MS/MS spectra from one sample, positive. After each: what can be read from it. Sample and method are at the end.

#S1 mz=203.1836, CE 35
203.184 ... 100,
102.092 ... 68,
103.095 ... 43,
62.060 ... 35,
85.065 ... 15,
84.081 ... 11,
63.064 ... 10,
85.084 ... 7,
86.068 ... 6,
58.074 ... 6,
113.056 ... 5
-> Composition C11H24NO2+; not identified further. Class: Piperidines. The selected precursor is its M+1 isotope peak. Retention 174 s.

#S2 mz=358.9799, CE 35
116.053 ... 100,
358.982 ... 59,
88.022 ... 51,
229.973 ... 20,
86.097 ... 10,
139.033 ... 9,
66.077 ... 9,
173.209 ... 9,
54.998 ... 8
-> Probably not a sample metabolite as such: aluminium adduct ion, AlC15H8O7S+. Retention 173 s.

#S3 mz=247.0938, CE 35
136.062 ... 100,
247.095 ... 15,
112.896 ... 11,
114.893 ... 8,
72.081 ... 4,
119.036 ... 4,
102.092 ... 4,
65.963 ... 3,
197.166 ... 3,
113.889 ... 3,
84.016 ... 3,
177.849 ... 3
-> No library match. Formula: undetermined. Retention 175 s.

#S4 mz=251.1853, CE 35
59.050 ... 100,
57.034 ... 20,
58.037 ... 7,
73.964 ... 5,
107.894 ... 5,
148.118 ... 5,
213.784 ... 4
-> Tentatively Tetrapropylene glycol, CC(O)COC(C)COC(C)COC(C)CO (C12H26O5, [M+H]+). Class: Organooxygen compounds. Retention 178 s.
Structure candidates for C12H26O5 [M+H]+, most likely first: Tetrapropylene glycol, CC(O)COC(C)COC(C)COC(C)CO, p=65% | CC(O)COC(C)COCC(C)OCC(C)O, p=5% | not listed, p=30%

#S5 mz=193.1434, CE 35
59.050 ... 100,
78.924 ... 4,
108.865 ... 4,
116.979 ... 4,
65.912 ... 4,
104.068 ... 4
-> Ion formula probably C9H21O4+. Retention 178 s.

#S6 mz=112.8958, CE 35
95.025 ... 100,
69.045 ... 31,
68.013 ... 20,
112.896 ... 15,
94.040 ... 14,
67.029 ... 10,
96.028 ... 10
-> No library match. Formula: undetermined. Retention 177 s.

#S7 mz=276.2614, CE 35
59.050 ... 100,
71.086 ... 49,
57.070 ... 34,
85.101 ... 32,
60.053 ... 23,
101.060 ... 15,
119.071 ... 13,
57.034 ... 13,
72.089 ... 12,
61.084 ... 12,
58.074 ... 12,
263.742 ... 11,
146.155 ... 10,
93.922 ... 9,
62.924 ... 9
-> Ion C16H35O3+, likely [M+H]+ of C16H34O3; structure open. The selected precursor is its M+1 isotope peak. Retention 176 s.

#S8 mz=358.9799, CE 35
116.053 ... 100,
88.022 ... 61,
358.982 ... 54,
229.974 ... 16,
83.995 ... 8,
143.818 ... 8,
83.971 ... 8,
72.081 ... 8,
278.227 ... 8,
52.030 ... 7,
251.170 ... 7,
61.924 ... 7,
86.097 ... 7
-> Probably not a sample metabolite as such: aluminium adduct ion, AlC15H8O7S+. Retention 178 s.

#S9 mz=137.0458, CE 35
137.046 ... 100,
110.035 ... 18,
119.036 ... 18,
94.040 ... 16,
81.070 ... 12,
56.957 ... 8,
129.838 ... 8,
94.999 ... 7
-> Tentatively Hypoxanthine, Oc1ncnc2nc[nH]c12 (C5H4N4O, [M+H]+). Class: Imidazopyrimidines. The spectrum may be mixed. Retention 178 s.
Structure candidates for C5H4N4O [M+H]+, most likely first: Hypoxanthine, Oc1ncnc2nc[nH]c12, p=65% | Allopurinol, Oc1ncnc2n[nH]cc12, p=7% | not listed, p=28%

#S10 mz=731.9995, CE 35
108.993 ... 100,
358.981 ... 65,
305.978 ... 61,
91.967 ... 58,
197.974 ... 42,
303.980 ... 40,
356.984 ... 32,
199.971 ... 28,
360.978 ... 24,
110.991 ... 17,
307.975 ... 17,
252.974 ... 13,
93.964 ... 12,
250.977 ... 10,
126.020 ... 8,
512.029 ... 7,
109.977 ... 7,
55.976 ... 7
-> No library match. Formula candidates: C17H24N3O23P2S+ 0.10. Retention 174 s.

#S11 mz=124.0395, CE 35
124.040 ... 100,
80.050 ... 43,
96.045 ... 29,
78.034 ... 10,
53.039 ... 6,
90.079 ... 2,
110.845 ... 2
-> Likely nicotinic acid, O=C(O)c1cccnc1 or a close isomer (C6H5NO2, [M+H]+). Class: Pyridines and derivatives. Retention 174 s.
Structure candidates for C6H5NO2 [M+H]+, most likely first: nicotinic acid, O=C(O)c1cccnc1, p=47% | Isonicotinic acid, O=C(O)c1ccncc1, p=7% | 1,4-dihydrofuro[3,4-b]pyrrol-6-one, O=C1OCc2cc[nH]c21, p=3% | not listed, p=43%

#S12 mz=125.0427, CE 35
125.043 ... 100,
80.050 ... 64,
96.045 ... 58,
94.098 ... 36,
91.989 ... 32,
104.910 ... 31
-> Tentatively nicotinic acid, O=C(O)c1cccnc1 (C6H5NO2, [M+H]+). Class: Pyridines and derivatives. The selected precursor is its M+1 isotope peak. Retention 175 s.

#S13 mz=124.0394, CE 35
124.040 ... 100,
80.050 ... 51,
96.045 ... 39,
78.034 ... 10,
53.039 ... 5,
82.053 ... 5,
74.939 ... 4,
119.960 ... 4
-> Likely nicotinic acid, O=C(O)c1cccnc1 or a close isomer (C6H5NO2, [M+H]+). Class: Pyridines and derivatives. Retention 179 s.
Structure candidates for C6H5NO2 [M+H]+, most likely first: nicotinic acid, O=C(O)c1cccnc1, p=47% | Isonicotinic acid, O=C(O)c1ccncc1, p=7% | 1,4-dihydrofuro[3,4-b]pyrrol-6-one, O=C1OCc2cc[nH]c21, p=3% | not listed, p=43%

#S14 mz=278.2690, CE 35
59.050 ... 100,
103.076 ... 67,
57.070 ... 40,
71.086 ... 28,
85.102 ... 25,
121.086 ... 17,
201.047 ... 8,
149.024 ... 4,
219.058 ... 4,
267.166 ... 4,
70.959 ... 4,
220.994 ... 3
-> [M+NH4]+ of C15H32O3; a weak lead is 1-[2-(2-methoxyethoxy)ethoxy]decane, CCCCCCCCCCOCCOCCOC or something close to it. Class: Organooxygen compounds. Retention 176 s.
Structure candidates for C15H32O3 [M+NH4]+, most likely first: 1-[2-(2-methoxyethoxy)ethoxy]decane, CCCCCCCCCCOCCOCCOC, p=52% | 2-(1-decoxypropan-2-yloxy)ethanol, CCCCCCCCCCOCC(C)OCCO, p=4% | not listed, p=44%

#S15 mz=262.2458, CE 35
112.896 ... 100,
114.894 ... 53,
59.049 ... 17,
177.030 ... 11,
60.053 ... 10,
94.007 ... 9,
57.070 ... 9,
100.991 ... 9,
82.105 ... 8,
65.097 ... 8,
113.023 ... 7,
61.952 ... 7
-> Composition C15H33O3+; not identified further. The selected precursor is its M+1 isotope peak. Retention 178 s.

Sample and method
Organism or sample type: Vibrio cholerae
Mass spectrometer: Thermo Fusion Orbitrap
Method: hilic pos
Strain: N16961 background
Material: bacterial cells
This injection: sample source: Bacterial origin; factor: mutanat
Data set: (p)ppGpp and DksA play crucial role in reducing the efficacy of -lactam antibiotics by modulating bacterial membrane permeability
